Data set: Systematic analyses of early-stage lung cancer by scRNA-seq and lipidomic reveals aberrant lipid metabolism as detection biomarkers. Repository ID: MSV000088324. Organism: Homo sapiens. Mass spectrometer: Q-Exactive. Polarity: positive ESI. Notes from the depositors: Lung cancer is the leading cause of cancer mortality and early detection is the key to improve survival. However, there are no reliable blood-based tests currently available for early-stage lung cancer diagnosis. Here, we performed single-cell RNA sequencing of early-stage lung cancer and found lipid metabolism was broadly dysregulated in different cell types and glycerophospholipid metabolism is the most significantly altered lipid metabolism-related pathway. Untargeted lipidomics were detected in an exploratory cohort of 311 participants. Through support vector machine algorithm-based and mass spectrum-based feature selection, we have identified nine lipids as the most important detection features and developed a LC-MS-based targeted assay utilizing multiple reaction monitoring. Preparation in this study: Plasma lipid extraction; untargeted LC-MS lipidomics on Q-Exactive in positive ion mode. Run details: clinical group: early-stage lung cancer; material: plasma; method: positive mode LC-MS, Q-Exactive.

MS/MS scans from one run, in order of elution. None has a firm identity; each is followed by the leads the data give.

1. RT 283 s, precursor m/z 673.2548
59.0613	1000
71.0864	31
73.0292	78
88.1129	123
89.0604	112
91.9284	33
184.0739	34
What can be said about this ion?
Tentative composition C34H41O14+. The call may need more than this one scan. Some main peaks are unassigned, so the spectrum may be mixed.

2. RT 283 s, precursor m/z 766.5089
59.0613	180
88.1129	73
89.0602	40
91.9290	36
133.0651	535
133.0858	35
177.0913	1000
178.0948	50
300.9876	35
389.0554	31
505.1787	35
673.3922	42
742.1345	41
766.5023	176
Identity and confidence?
Fragments with one fitting formula: 88.1129 C5H14N+, 59.0613 C2H7N2+. Formula: undetermined. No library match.

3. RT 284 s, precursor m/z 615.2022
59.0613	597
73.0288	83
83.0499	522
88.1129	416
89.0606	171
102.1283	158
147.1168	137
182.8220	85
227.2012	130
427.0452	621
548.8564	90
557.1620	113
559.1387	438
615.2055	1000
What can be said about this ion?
Fragments with one fitting formula: 102.1283 C6H16N+, 89.0606 C4H9O2+, 88.1129 C5H14N+, 73.0288 C3H5O2+, 59.0613 C2H7N2+. Possible markers: 89.0606 (polyethylene glycol unit). Formula: undetermined. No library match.

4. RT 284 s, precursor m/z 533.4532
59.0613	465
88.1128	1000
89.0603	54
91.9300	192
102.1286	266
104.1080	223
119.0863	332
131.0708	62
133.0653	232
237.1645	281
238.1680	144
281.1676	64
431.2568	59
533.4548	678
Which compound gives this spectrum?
Ion formula C32H62NaO4+; adduct and structure open. This ion alone may not settle the call. Some main peaks are unassigned, so the spectrum may be mixed.

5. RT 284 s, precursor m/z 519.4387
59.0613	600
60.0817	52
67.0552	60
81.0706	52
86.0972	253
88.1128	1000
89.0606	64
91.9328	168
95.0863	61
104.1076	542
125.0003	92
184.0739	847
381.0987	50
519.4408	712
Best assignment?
Fragments with one fitting formula: 104.1076 C5H14NO+, 95.0863 C7H11+, 89.0606 C4H9O2+, 88.1128 C5H14N+, 86.0972 C5H12N+, 81.0706 C6H9+, 67.0552 C5H7+, 60.0817 C3H10N+, 59.0613 C2H7N2+. Possible markers: 104.1076 (choline). Formula: undetermined. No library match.

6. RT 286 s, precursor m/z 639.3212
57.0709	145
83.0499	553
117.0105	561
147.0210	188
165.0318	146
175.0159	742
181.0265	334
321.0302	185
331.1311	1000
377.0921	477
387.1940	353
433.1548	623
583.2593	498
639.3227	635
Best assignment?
Neutral losses: C4H8 to 583.2593. Fragments with one fitting formula: 57.0709 C4H9+. Formula: undetermined. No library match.

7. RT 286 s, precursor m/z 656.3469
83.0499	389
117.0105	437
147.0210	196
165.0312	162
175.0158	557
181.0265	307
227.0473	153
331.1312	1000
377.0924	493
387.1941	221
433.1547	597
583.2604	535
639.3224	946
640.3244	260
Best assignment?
Neutral losses: NH3 to 639.3224. Formula: undetermined. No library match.

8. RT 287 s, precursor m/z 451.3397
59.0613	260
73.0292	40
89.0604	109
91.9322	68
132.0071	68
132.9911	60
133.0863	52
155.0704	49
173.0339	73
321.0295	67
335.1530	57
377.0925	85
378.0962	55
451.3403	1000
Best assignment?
Fragments with one fitting formula: 89.0604 C4H9O2+, 73.0292 C3H5O2+, 59.0613 C2H7N2+. Possible markers: 89.0604 (polyethylene glycol unit). Formula: undetermined. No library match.

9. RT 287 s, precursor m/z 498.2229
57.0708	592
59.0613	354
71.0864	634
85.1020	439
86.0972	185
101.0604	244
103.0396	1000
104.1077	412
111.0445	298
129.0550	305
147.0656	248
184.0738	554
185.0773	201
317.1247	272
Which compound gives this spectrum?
Fragments with one fitting formula: 104.1077 C5H14NO+, 103.0396 C4H7O3+, 86.0972 C5H12N+, 85.1020 C6H13+, 71.0864 C5H11+, 59.0613 C2H7N2+, 57.0708 C4H9+. Possible markers: 104.1077 (choline). Formula: undetermined. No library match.

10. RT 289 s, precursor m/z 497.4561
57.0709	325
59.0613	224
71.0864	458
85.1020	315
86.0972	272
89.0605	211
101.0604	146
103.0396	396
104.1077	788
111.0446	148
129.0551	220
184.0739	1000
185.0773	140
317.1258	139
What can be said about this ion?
Fragments with one fitting formula: 104.1077 C5H14NO+, 103.0396 C4H7O3+, 89.0605 C4H9O2+, 86.0972 C5H12N+, 85.1020 C6H13+, 71.0864 C5H11+, 59.0613 C2H7N2+, 57.0709 C4H9+. Possible markers: 104.1077 (choline), 89.0605 (polyethylene glycol unit). Formula: undetermined. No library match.

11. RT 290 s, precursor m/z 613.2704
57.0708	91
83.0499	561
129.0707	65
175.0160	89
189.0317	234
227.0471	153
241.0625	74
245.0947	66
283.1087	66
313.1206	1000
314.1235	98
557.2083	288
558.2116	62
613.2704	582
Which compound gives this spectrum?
Neutral losses: C4H8 to 557.2083. Fragments with one fitting formula: 129.0707 C10H9+, 57.0708 C4H9+. Formula: undetermined. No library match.

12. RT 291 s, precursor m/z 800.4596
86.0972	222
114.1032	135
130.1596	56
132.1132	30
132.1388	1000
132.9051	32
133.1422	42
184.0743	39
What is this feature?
Fragments with one fitting formula: 132.1388 C7H18NO+, 130.1596 C8H20N+, 86.0972 C5H12N+. Formula: undetermined. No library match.

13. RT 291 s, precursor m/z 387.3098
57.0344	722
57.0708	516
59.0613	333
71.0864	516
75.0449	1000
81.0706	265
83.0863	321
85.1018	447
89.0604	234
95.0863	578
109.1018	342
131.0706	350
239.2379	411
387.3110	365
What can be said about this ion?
Likely formula C22H42O5 ([M+H]+, ion C22H43O5+).
Peak assignments: m/z 57.0344 C3H5O+; m/z 57.0708 C4H9+; m/z 71.0864 C5H11+; m/z 75.0449 C3H7O2+; m/z 81.0706 C6H9+; m/z 83.0863 C6H11+; m/z 85.1018 C6H13+; m/z 95.0863 C7H11+; m/z 109.1018 C8H13+; m/z 131.0706 C6H11O3+; m/z 239.2379 C16H31O+; m/z 387.3110 precursor

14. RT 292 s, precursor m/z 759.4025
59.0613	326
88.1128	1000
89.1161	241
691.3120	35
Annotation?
Fragments with one fitting formula: 88.1128 C5H14N+, 59.0613 C2H7N2+. Formula: undetermined. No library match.

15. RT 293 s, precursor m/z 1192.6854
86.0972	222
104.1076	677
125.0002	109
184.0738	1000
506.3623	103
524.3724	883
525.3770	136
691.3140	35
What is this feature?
Fragments with one fitting formula: 104.1076 C5H14NO+, 86.0972 C5H12N+. Possible markers: 104.1076 (choline). Formula: undetermined. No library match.

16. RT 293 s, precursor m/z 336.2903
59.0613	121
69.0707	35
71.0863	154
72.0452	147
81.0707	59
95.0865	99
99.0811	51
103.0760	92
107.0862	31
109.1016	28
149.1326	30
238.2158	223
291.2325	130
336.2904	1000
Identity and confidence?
Tentative composition C21H38NO2+. The call may need more than this one scan.
Peak assignments: m/z 69.0707 C5H9+; m/z 71.0863 C5H11+; m/z 72.0452 C3H6NO+; m/z 81.0707 C6H9+; m/z 95.0865 C7H11+; m/z 99.0811 C6H11O+; m/z 103.0760 C5H11O2+; m/z 107.0862 C8H11+; m/z 109.1016 C8H13+; m/z 149.1326 C11H17+; m/z 291.2325 C19H31O2+ (loss of C2H7N); m/z 336.2904 precursor
Structure candidates for C21H38NO2 [M]+, most likely first: C[N+](C)(CCCCCCCCCCC(O)CO)Cc1ccccc1 (in silico) (0.13); not listed (0.87)

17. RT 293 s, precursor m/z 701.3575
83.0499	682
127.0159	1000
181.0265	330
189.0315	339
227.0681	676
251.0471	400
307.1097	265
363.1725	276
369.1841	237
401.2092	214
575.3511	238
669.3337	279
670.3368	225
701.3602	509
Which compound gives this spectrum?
Likely formula C35H58O10P2 ([M+H]+, ion C35H59O10P2+).
Peak assignments: m/z 83.0499 C5H7O+; m/z 127.0159 C2H8O4P+; m/z 181.0265 C5H10O5P+; m/z 189.0315 C7H10O4P+; m/z 227.0681 C7H16O6P+; m/z 369.1841 C19H30O5P+; m/z 401.2092 C20H34O6P+; m/z 669.3337 C34H55O9P2+ (loss of CH4O); m/z 701.3602 precursor
Structure candidates for C35H58O10P2 [M+H]+, most likely first: COP(=O)(OC)OCC(CO)(CO)COP(=O)(Oc1ccc(C(C)(C)C)cc1C(C)(C)C)Oc1ccc(C(C)(C)C)cc1C(C)(C)C (in silico) (0.20); not listed (0.80)

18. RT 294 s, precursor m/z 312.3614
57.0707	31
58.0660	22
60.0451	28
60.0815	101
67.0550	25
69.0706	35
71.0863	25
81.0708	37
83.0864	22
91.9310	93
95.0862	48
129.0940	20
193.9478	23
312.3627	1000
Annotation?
[M]+ of C21H46N; a weak lead is trimethyl(octadecyl)azanium, CCCCCCCCCCCCCCCCCC[N+](C)(C)C or something close to it.

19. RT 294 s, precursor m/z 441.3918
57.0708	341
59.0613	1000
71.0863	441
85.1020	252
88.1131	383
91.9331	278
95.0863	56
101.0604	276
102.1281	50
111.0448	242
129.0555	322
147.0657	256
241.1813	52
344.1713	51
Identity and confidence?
Likely formula C27H52O4 ([M+H]+, ion C27H53O4+).
Peak assignments: m/z 57.0708 C4H9+; m/z 71.0863 C5H11+; m/z 85.1020 C6H13+; m/z 95.0863 C7H11+; m/z 101.0604 C5H9O2+; m/z 111.0448 C6H7O2+; m/z 129.0555 C6H9O3+; m/z 147.0657 C6H11O4+; m/z 241.1813 C14H25O3+
Structure candidates for C27H52O4 [M+H]+, most likely first: CCCCCCCCCCCCCOC(=O)CCCCC(=O)OCCCCCCCC (in silico) (0.14); not listed (0.86)

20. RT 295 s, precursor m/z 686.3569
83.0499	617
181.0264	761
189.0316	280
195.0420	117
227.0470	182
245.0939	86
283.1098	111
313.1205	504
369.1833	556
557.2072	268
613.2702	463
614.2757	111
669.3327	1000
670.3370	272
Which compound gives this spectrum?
Likely formula C34H54O9P2 ([M+NH4]+, ion C34H58NO9P2+).
Peak assignments: m/z 83.0499 C5H7O+; m/z 181.0264 C5H10O5P+; m/z 189.0316 C7H10O4P+; m/z 195.0420 C6H12O5P+; m/z 227.0470 C10H12O4P+; m/z 245.0939 C11H18O4P+; m/z 283.1098 C14H20O4P+; m/z 313.1205 C15H22O5P+; m/z 369.1833 C19H30O5P+; m/z 557.2072 C26H39O9P2+; m/z 613.2702 C30H47O9P2+ (loss of C4H11N); m/z 669.3327 C34H55O9P2+ (loss of NH3)

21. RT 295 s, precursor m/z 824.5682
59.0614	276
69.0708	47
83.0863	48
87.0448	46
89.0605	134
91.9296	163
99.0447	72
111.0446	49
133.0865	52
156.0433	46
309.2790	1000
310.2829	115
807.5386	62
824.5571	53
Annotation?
Fragments with one fitting formula: 89.0605 C4H9O2+, 59.0614 C2H7N2+. Formula: undetermined. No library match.

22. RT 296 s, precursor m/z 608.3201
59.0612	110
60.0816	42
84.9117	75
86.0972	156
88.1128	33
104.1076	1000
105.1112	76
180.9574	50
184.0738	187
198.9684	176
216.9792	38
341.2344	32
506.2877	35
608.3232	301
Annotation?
Tentative composition C28H51NO11P+.
Peak assignments: m/z 60.0816 C3H10N+; m/z 86.0972 C5H12N+; m/z 104.1076 C5H14NO+; m/z 608.3232 precursor
Structure candidates for C28H50NO11P [M+H]+, most likely first: 2-(prostaglandin G2)-glycero-3-phosphocholine, CCCCCC(C=CC1C2CC(OO2)C1CC=CCCCC(=O)OC(CO)COP(=O)([O-])OCC[N+](C)(C)C)OO (0.27); not listed (0.73)

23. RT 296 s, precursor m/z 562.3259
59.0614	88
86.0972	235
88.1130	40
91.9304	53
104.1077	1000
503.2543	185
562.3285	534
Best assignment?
Tentatively the lipid LPC 18:0 (C26H54NO7P, [M+K]+).
Peak assignments: m/z 86.0972 C5H12N+; m/z 104.1077 C5H14NO+; m/z 503.2543 C23H45KO7P+ (loss of C3H9N); m/z 562.3285 precursor

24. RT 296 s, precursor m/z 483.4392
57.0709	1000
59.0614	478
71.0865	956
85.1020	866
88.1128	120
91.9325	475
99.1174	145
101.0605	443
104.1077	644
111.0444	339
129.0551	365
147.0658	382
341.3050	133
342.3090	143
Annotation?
Tentative composition C30H59O4+. This scan alone may not settle the call.
Peak assignments: m/z 57.0709 C4H9+; m/z 71.0865 C5H11+; m/z 85.1020 C6H13+; m/z 99.1174 C7H15+; m/z 101.0605 C5H9O2+; m/z 111.0444 C6H7O2+; m/z 129.0551 C6H9O3+; m/z 147.0658 C6H11O4+; m/z 341.3050 C21H41O3+

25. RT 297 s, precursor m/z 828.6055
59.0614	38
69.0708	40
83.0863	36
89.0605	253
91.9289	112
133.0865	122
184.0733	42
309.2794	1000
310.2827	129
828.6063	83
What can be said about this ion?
[M+NH4]+ of C42H82O14; a weak lead is CCCCCCCCC=CCCCCCCCC(=O)OCCOCCOCCOCCOCCOCCOCCOCCOCCOCCOCCOCCO or something close to it.
Peak assignments: m/z 89.0605 C4H9O2+; m/z 133.0865 C6H13O3+; m/z 309.2794 C20H37O2+; m/z 828.6063 precursor
Structure candidates for C42H82O14 [M+NH4]+, most likely first: CCCCCCCCC=CCCCCCCCC(=O)OCCOCCOCCOCCOCCOCCOCCOCCOCCOCCOCCOCCO (0.67); not listed (0.33)

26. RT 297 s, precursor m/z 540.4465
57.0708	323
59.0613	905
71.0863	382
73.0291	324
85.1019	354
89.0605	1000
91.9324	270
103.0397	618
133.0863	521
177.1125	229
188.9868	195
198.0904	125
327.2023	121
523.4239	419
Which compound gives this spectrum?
[M+NH4]+ of C28H58O8; a weak lead is CCCCCCCCCCCCCCOCCOCCOCCOCCOCCOCCOCCO or something close to it.
Peak assignments: m/z 57.0708 C4H9+; m/z 71.0863 C5H11+; m/z 73.0291 C3H5O2+; m/z 85.1019 C6H13+; m/z 103.0397 C4H7O3+; m/z 198.0904 C10H14O4+•; m/z 327.2023 C14H31O8+; m/z 523.4239 C28H59O8+ (loss of NH3)
Structure candidates for C28H58O8 [M+NH4]+, most likely first: CCCCCCCCCCCCCCOCCOCCOCCOCCOCCOCCOCCO (0.53); not listed (0.47)

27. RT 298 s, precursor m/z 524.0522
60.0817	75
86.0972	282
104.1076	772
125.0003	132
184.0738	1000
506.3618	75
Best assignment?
Fragments with one fitting formula: 104.1076 C5H14NO+, 86.0972 C5H12N+, 60.0817 C3H10N+. Possible markers: 104.1076 (choline). Formula candidates: C20H24BrNNaO9+ 0.13. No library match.

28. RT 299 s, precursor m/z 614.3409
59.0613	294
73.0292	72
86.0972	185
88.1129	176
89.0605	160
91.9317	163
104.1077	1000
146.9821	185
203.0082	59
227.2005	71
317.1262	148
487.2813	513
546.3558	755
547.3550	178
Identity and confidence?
Fragments with one fitting formula: 104.1077 C5H14NO+, 89.0605 C4H9O2+, 88.1129 C5H14N+, 86.0972 C5H12N+, 73.0292 C3H5O2+, 59.0613 C2H7N2+. Possible markers: 104.1077 (choline), 89.0605 (polyethylene glycol unit), 86.0972 (leucine or isoleucine immonium). Formula: undetermined. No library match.

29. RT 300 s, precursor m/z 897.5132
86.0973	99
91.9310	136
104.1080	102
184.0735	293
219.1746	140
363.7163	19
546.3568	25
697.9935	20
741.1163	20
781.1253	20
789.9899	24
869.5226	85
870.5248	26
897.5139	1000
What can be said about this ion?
Neutral losses: CO to 869.5226. Fragments with one fitting formula: 104.1080 C5H14NO+, 86.0973 C5H12N+. Possible markers: 104.1080 (choline). Formula: undetermined. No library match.
